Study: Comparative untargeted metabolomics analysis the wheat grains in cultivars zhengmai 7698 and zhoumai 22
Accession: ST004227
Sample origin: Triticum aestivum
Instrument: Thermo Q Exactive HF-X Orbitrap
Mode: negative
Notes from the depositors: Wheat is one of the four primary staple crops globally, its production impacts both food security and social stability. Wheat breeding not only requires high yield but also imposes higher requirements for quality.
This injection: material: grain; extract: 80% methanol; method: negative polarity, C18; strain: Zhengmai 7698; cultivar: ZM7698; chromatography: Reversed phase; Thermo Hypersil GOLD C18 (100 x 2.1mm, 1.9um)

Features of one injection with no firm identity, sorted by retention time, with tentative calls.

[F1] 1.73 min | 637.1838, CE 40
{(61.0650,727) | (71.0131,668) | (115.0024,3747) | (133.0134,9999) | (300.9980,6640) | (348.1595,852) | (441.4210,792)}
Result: Ranked ion formulas (unconfirmed): C35H29N2O10- 0.17; C23H33N4O17- 0.09.

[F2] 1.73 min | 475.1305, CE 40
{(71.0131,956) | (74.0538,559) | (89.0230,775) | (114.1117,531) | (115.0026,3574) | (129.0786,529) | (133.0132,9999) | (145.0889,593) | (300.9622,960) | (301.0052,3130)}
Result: Ion formula probably C16H27O16-.
Annotated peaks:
  71.0131 = C3H3O2-
  89.0230 = C3H5O3-
  115.0026 = C4H3O4-
  133.0132 = C4H5O5-

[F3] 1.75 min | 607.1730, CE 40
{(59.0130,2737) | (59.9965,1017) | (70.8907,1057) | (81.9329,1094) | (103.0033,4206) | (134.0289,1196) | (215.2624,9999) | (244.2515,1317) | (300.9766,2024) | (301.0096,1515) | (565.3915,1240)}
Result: Ion formula probably C21H35O20-. This ion alone may not settle the call. Some main peaks are unassigned, so the spectrum may be mixed.

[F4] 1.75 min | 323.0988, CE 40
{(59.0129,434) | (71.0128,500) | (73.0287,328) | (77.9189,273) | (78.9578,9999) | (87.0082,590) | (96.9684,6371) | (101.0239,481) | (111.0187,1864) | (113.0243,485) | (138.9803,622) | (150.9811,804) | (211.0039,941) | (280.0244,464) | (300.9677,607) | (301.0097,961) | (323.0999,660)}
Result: Ion formula probably C12H19O10-. This ion alone may not settle the call. Some main peaks are unassigned, so the spectrum may be mixed. The spectrum may be mixed.

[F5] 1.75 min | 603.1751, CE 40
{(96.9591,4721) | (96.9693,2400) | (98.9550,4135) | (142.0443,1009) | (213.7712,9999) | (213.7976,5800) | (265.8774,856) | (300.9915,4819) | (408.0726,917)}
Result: Ion formula probably C22H35O19-. This scan alone may not settle the call. Some main peaks are unassigned, so the spectrum may be mixed. The spectrum may be mixed.

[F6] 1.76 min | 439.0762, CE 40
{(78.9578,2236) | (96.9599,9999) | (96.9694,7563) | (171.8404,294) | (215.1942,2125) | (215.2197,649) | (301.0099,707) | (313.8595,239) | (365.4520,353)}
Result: Ranked ion formulas (unconfirmed): C12H25O13P2- 0.36.

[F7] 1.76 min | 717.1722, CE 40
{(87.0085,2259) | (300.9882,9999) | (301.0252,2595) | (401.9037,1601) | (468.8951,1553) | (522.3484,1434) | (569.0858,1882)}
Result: Ion formula probably C24H36F3O21-. This ion alone may not settle the call.
Annotated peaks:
  87.0085 = C3H3O3-

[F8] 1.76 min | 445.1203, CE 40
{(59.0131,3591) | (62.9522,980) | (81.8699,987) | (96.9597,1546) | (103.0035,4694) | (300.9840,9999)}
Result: Ion formula probably C15H25O15-. This scan alone may not settle the call. Some main peaks are unassigned, so the spectrum may be mixed.

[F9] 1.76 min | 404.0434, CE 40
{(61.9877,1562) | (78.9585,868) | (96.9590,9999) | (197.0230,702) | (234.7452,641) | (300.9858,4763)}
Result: Reads as inorganic or metal-containing ion.

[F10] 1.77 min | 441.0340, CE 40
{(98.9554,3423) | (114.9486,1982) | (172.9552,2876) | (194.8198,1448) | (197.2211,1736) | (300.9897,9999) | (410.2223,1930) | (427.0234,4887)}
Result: Reads as inorganic or metal-containing ion. This scan alone may not settle the call.

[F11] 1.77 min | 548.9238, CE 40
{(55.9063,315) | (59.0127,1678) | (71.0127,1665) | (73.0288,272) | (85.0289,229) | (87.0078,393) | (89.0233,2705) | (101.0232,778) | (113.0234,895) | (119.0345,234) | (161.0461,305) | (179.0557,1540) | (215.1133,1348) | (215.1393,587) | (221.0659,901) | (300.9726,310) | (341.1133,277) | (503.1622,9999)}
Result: Unassigned. The spectrum may be mixed.

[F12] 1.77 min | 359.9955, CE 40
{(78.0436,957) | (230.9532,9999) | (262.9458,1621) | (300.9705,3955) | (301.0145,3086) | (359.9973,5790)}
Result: Reads as inorganic or metal-containing ion.

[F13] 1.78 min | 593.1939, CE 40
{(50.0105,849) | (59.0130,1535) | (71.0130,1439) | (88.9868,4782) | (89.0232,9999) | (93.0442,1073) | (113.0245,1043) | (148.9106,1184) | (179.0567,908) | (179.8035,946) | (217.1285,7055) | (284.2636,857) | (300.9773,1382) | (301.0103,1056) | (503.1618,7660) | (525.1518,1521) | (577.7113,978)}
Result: Ion formula probably C21H37O19-. This scan alone may not settle the call.

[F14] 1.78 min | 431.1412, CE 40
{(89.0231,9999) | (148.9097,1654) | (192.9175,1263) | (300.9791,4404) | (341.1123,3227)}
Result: Ion formula probably C15H27O14-. This scan alone may not settle the call.

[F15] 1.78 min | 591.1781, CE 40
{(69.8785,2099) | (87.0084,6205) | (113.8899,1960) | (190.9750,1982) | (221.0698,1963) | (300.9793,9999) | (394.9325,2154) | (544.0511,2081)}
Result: Ion formula probably C21H35O19-. This scan alone may not settle the call. Some main peaks are unassigned, so the spectrum may be mixed.
